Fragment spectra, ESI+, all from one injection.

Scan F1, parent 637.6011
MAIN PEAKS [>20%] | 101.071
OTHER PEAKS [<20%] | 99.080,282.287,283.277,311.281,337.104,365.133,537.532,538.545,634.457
Reads as inorganic or metal-containing ion. A better scan would help confirm this. RT 630 s.

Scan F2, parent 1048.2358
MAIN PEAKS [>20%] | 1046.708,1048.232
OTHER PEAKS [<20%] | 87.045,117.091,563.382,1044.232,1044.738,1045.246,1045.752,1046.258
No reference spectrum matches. Formula: undetermined. Low-mass fragments fit 117.091 C6H13O2+, 87.045 C4H7O2+. RT 632 s.

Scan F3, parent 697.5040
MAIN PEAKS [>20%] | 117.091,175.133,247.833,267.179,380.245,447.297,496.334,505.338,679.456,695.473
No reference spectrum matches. Formula: undetermined. RT 634 s.

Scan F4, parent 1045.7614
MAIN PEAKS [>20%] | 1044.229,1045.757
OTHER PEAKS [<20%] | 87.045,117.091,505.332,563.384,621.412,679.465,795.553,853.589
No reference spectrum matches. Formula: undetermined. Low-mass fragments fit 117.091 C6H13O2+. RT 634 s.

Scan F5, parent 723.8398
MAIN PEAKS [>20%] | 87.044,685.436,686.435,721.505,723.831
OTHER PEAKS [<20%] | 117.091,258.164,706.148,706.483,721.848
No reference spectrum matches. Formula: undetermined. Low-mass fragments fit 117.091 C6H13O2+, 87.044 C4H7O2+. RT 641 s.

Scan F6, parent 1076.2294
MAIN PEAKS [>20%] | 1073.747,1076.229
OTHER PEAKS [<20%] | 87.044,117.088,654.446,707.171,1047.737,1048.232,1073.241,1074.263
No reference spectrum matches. Formula: undetermined. Precursor loses CO to 1048.232. Low-mass fragments fit 87.044 C4H7O2+. RT 641 s.

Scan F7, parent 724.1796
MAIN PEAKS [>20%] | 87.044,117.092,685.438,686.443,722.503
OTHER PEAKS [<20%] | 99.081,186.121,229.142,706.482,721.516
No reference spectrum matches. Formula: undetermined. Low-mass fragments fit 99.081 C6H11O+, 87.044 C4H7O2+. RT 645 s.

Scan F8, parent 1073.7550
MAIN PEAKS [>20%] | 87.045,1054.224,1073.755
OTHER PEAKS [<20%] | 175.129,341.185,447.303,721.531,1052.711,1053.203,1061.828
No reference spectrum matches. Formula: undetermined. Low-mass fragments fit 87.045 C4H7O2+. RT 645 s.

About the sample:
Organism or sample type: Homo sapiens
MS platform: maXis
Material: feces
Project: Danone fermentation study
Tags: fecal, fermentation, fermented foods
